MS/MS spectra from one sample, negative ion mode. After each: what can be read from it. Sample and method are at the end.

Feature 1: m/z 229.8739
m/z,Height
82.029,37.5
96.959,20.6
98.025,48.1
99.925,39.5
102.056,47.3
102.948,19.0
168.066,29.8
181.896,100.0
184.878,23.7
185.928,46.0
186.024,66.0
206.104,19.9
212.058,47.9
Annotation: Unassigned. The spectrum may be mixed. Retention 3.5 min. Energy setting: 40.

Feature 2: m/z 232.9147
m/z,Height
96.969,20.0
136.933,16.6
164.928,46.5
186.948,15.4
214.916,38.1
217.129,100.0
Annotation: Likely inorganic or metal-containing ion. The spectrum may be mixed. Retention 3.5 min. Energy setting: 40.

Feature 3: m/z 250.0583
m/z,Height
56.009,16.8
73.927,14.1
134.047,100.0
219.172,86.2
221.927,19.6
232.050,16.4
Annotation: Ion formula probably C9H8N5O4-. A better scan would help confirm this. The spectrum may be mixed. Retention 3.5 min. Energy setting: 40.

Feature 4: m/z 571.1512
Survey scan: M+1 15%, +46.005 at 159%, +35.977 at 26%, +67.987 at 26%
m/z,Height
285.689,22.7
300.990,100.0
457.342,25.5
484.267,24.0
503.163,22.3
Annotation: Tentative formulas, best first: C25H33O11P2- 0.10. Retention 3.5 min. Energy setting: 40.

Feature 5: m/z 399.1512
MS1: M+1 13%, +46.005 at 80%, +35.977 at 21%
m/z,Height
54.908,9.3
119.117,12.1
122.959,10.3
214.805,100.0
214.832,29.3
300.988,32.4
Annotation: Composition C15H27O12-; not identified further. A better scan would help confirm this. Some main peaks are unassigned, so the spectrum may be mixed. Retention 3.5 min. Energy setting: 40.

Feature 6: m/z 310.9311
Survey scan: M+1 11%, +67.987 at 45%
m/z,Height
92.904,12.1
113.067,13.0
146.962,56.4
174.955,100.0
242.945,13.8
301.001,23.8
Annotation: Likely inorganic or metal-containing ion. Retention 3.5 min. Energy setting: 40.

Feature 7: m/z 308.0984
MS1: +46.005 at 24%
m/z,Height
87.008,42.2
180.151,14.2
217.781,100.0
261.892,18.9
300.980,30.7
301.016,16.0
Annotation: Ion formula probably C11H18NO9-. A better scan would help confirm this. Some main peaks are unassigned, so the spectrum may be mixed. Retention 3.5 min. Energy setting: 40.

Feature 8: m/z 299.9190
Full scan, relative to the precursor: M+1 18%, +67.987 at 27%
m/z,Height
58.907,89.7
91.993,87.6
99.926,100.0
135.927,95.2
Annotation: Likely inorganic or metal-containing ion. Retention 3.5 min. Energy setting: 40.

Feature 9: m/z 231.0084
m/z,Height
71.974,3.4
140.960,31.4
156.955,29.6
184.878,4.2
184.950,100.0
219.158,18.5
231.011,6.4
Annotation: Likely inorganic or metal-containing ion. The spectrum may be mixed. Retention 3.5 min. Energy setting: 40.

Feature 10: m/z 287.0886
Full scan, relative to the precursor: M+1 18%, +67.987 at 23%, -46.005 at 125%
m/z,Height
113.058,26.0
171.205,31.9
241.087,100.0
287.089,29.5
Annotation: Composition C11H15N2O7-; not identified further. A better scan would help confirm this. Retention 3.5 min. Energy setting: 40.

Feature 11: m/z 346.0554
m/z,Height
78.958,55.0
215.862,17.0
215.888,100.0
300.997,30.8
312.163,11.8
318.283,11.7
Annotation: Ion formula probably C10H13N5O7P-. Some main peaks are unassigned, so the spectrum may be mixed. Retention 3.5 min. Energy setting: 40.

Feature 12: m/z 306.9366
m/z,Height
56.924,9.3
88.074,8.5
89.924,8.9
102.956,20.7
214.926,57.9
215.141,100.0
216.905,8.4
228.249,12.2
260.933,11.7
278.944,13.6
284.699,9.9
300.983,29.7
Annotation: Likely inorganic or metal-containing ion. A better scan would help confirm this. The spectrum may be mixed. Retention 3.5 min. Energy setting: 40.

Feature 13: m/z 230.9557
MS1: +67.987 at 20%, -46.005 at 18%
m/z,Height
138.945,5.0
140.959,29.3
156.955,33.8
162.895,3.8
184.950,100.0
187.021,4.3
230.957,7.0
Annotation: Neutral losses: CH2O2 to 184.950, C2H2O3 to 156.955. Tentative formulas, best first: C4H8O5PS2- 0.15. Retention 3.5 min. Energy setting: 40.

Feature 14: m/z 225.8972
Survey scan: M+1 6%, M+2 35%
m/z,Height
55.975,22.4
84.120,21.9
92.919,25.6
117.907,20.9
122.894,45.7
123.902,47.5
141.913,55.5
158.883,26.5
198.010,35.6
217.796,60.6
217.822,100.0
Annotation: Likely inorganic or metal-containing ion. A better scan would help confirm this. Retention 3.5 min. Energy setting: 40.

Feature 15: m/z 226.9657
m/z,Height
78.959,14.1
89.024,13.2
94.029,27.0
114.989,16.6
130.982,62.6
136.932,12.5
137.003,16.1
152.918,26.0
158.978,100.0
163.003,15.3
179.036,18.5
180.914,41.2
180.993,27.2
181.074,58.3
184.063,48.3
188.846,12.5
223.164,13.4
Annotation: Likely inorganic or metal-containing ion. A better scan would help confirm this. The spectrum may be mixed. Retention 3.5 min. Energy setting: 40.

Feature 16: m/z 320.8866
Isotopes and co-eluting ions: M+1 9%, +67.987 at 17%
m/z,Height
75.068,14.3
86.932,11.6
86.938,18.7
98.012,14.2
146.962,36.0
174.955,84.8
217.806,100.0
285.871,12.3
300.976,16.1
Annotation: Likely inorganic or metal-containing ion. Retention 3.5 min. Energy setting: 40.

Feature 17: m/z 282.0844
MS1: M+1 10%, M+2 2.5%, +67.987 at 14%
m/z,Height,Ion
108.020,6.3,C4H2N3O- loss of C6H10N2O4
124.976,2.9,
126.031,2.5,
133.014,21.1,
143.993,2.5,
150.041,100.0,C5H4N5O- loss of C5H8O4
173.932,3.1,
282.085,47.9,precursor
Annotation: [M-H]- of C10H13N5O5; best candidate, uncertain: Guanosine, Nc1nc2c(ncn2C2OC(CO)C(O)C2O)c(=O)[nH]1. Class: Purine nucleosides. Retention 3.5 min. Energy setting: 40.
Candidates for C10H13N5O5 [M-H]-, with the chance of each: Guanosine, Nc1nc2c(ncn2C2OC(CO)C(O)C2O)c(=O)[nH]1 (64%); Crotonoside, Nc1nc(O)nc2c1ncn2C1OC(CO)C(O)C1O (6%); not listed (30%)

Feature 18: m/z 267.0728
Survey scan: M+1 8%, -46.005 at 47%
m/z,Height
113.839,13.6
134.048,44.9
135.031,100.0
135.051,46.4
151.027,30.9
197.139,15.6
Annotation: Neutral losses: C5H8O4 to 135.031. Tentative formulas, best first: C10H11N4O5- 0.35. Retention 3.5 min. Energy setting: 40.

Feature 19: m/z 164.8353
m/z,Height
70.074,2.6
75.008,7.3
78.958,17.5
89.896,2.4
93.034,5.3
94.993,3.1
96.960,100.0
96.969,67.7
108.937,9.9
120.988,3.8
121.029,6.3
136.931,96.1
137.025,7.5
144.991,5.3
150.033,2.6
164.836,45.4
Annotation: Likely inorganic or metal-containing ion. The spectrum may be mixed. Retention 3.5 min. Energy setting: 40.

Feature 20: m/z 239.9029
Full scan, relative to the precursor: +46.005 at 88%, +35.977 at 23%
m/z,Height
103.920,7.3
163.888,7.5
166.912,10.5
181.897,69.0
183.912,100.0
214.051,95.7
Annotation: Likely iron adduct ion: FeC3H4O7S-. Retention 3.5 min. Energy setting: 40.

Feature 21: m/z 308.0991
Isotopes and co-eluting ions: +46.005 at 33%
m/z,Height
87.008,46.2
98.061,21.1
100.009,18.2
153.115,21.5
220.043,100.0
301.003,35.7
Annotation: Ion formula probably C11H18NO9-. Some main peaks are unassigned, so the spectrum may be mixed. Retention 3.6 min. Energy setting: 40.

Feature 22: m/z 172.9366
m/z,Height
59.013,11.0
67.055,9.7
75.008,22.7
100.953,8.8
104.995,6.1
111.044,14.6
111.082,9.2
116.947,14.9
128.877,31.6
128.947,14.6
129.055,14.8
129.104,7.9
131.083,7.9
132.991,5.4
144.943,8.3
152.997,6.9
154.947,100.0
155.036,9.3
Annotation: Likely inorganic or metal-containing ion. The spectrum may be mixed. Retention 3.6 min. Energy setting: 40.

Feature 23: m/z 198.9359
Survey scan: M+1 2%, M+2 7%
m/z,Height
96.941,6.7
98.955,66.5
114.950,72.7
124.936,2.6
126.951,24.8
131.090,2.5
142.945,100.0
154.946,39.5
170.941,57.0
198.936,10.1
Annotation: Likely inorganic or metal-containing ion. Retention 3.6 min. Energy setting: 40.

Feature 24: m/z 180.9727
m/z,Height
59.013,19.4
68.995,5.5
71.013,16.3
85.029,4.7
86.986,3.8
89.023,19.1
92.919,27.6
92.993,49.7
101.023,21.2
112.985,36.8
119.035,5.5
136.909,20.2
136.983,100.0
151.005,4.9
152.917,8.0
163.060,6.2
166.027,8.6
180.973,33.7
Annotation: Likely inorganic or metal-containing ion. The spectrum may be mixed. Retention 3.6 min. Energy setting: 40.

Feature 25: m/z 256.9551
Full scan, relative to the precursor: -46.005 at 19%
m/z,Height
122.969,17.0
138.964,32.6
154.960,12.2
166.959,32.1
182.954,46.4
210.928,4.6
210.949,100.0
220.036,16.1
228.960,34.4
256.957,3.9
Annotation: Likely inorganic or metal-containing ion. Retention 3.6 min. Energy setting: 40.

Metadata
Source: Triticum aestivum
Acquired on: Thermo Q Exactive HF-X Orbitrap
Run details: strain: Zhengmai 7698; material: grain; method: negative polarity, C18; extract: 80% methanol; chromatography: Reversed phase; Thermo Hypersil GOLD C18 (100 x 2.1mm, 1.9um); sample source: wheat grains
Study: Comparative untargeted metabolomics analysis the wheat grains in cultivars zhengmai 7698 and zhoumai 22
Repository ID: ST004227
